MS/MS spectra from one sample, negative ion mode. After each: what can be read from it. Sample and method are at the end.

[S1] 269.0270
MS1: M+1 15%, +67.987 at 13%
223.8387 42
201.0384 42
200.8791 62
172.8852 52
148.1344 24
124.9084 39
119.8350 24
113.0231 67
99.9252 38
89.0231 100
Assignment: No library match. Formula: undetermined. RT 2.1 min. Collision energy 40.

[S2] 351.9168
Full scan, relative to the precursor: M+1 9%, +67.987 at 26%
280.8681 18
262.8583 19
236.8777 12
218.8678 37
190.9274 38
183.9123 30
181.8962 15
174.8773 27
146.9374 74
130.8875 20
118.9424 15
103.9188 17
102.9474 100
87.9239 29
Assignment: Likely inorganic or metal-containing ion. Confidence 0.80. RT 2.0 min. Collision energy 40.

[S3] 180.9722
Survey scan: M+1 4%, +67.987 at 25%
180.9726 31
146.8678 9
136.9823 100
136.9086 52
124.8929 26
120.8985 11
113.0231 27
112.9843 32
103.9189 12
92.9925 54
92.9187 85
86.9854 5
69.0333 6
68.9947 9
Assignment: Likely inorganic or metal-containing ion. Confidence 0.80. RT 2.0 min. Collision energy 40.

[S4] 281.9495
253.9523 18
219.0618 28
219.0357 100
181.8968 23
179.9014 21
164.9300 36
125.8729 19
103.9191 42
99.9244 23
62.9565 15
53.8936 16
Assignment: Likely inorganic or metal-containing ion. Confidence 0.65. The spectrum may be mixed. RT 2.1 min. Collision energy 40.

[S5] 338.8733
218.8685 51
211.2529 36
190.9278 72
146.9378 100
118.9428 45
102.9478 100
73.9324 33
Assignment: Likely inorganic or metal-containing ion. Confidence 0.80. The spectrum may be mixed. RT 2.1 min. Collision energy 40.

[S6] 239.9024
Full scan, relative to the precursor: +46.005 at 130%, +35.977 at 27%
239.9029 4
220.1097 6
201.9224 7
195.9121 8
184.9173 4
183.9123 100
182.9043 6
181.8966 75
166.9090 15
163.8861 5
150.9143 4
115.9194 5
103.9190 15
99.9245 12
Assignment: Likely inorganic or metal-containing ion. Confidence 0.80. RT 2.1 min. Collision energy 40.

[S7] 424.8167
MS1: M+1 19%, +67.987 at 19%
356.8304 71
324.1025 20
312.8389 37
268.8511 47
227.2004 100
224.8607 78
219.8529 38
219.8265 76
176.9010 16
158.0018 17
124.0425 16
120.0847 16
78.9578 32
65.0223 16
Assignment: Likely inorganic or metal-containing ion. Confidence 0.80. RT 2.1 min. Collision energy 40.

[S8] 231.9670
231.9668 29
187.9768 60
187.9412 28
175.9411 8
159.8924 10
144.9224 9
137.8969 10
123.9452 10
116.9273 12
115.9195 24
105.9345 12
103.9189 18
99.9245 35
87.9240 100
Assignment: Likely inorganic or metal-containing ion. Confidence 0.80. The spectrum may be mixed. RT 2.0 min. Collision energy 40.

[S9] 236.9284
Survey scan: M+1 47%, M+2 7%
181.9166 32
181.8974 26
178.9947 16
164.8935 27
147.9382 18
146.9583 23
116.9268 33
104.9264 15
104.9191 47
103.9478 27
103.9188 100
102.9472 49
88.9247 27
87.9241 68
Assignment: Likely inorganic or metal-containing ion. Confidence 0.80. RT 2.1 min. Collision energy 40.

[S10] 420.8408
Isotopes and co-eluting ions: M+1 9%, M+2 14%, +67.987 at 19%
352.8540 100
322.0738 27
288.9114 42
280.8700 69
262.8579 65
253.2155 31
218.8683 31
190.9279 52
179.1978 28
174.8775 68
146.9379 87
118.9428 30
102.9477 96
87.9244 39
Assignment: Likely inorganic or metal-containing ion. Confidence 0.80. RT 2.0 min. Collision energy 40.

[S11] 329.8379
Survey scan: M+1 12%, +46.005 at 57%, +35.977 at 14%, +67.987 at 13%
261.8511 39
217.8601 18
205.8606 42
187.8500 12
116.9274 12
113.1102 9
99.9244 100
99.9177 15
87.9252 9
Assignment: Likely inorganic or metal-containing ion. Confidence 0.80. RT 2.1 min. Collision energy 40.

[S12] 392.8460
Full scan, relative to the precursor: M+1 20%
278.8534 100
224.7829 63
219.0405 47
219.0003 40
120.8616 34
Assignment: Likely inorganic or metal-containing ion. Confidence 0.65. RT 2.1 min. Collision energy 40.

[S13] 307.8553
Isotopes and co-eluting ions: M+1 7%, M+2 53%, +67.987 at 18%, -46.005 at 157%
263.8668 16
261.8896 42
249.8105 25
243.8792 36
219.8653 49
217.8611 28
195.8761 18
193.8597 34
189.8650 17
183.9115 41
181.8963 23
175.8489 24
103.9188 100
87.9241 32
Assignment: Likely inorganic or metal-containing ion. Confidence 0.80. RT 2.1 min. Collision energy 40.

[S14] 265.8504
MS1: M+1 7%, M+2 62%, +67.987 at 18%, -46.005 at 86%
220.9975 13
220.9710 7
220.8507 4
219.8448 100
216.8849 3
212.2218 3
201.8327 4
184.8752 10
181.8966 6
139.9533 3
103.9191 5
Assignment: Likely inorganic or metal-containing ion. Confidence 0.80. RT 2.0 min. Collision energy 40.

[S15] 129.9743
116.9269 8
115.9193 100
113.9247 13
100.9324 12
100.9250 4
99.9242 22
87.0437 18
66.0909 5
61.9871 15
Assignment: Likely inorganic or metal-containing ion. Confidence 0.80. The spectrum may be mixed. RT 2.1 min. Collision energy 40.

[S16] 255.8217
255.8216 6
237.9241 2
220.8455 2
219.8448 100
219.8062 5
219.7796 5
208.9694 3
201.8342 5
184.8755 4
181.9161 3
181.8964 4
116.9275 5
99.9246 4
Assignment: Likely inorganic or metal-containing ion. Confidence 0.80. RT 2.1 min. Collision energy 40.

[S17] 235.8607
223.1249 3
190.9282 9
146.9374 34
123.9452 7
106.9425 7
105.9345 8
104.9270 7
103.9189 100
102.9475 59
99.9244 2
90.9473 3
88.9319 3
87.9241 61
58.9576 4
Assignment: Likely inorganic or metal-containing ion. Confidence 0.80. The spectrum may be mixed. RT 2.1 min. Collision energy 40.

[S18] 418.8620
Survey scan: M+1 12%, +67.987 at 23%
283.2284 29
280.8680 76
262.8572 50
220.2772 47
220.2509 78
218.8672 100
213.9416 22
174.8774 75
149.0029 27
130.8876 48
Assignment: Likely inorganic or metal-containing ion. Confidence 0.65. RT 2.0 min. Collision energy 40.

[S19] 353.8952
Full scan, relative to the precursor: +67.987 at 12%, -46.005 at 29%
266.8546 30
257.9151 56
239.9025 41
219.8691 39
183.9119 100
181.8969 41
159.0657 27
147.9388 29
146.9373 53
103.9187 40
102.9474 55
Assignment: Likely inorganic or metal-containing ion. Confidence 0.80. RT 2.0 min. Collision energy 40.

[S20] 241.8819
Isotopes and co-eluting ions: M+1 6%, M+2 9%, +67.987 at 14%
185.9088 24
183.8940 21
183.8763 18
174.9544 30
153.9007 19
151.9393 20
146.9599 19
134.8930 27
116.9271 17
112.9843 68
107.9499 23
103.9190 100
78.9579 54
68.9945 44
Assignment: Likely inorganic or metal-containing ion. Confidence 0.80. RT 2.1 min. Collision energy 40.

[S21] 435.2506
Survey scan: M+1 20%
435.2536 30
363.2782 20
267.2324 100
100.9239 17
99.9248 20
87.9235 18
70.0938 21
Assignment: A weak lead: LPA 18:1, C21H41O7P, [M-H]-. Confidence 0.56. RT 2.1 min. Collision energy 40.

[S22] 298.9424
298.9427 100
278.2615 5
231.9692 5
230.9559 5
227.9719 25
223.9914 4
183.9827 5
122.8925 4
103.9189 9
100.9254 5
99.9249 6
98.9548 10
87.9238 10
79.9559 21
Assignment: Likely inorganic or metal-containing ion. Confidence 0.65. RT 2.0 min. Collision energy 40.

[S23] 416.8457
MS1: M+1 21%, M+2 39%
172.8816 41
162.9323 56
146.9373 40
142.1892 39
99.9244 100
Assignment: Likely inorganic or metal-containing ion. Confidence 0.65. RT 2.1 min. Collision energy 40.

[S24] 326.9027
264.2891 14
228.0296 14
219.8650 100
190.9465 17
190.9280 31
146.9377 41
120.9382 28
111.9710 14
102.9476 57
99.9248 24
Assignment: Likely inorganic or metal-containing ion. Confidence 0.65. RT 2.1 min. Collision energy 40.

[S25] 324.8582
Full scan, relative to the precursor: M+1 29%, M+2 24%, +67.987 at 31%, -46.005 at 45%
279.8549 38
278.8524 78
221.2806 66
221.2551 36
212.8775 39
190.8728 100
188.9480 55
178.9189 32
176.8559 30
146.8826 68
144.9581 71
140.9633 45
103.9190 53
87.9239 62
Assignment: Likely inorganic or metal-containing ion. Confidence 0.65. RT 2.1 min. Collision energy 40.

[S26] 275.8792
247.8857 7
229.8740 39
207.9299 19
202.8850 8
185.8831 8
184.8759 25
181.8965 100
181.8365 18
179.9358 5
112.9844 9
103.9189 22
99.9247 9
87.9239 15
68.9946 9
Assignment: Likely inorganic or metal-containing ion. Confidence 0.80. The spectrum may be mixed. RT 2.1 min. Collision energy 40.

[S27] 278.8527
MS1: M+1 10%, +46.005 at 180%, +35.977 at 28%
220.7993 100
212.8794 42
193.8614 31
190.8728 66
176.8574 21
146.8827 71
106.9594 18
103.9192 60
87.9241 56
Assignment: Likely inorganic or metal-containing ion. Confidence 0.80. RT 2.1 min. Collision energy 40.

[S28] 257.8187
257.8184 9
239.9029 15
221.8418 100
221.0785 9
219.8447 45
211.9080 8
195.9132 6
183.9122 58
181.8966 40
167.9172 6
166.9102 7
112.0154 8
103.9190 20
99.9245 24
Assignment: Likely inorganic or metal-containing ion. Confidence 0.80. The spectrum may be mixed. RT 2.1 min. Collision energy 40.

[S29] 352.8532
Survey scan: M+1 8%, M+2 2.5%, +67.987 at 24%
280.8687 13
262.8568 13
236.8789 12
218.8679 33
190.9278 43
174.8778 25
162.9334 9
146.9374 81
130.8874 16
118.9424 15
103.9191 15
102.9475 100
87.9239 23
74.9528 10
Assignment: Likely inorganic or metal-containing ion. Confidence 0.80. RT 2.1 min. Collision energy 40.

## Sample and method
Source: Edwardsiella tarda
MS platform: Agilent 6470A
Sample: medium: M9 minimal medium; time: 5 h; strain: ATCC 15947; material: Bacterial cells; treatment: control (no arginine); sample source: Wild-type
Title: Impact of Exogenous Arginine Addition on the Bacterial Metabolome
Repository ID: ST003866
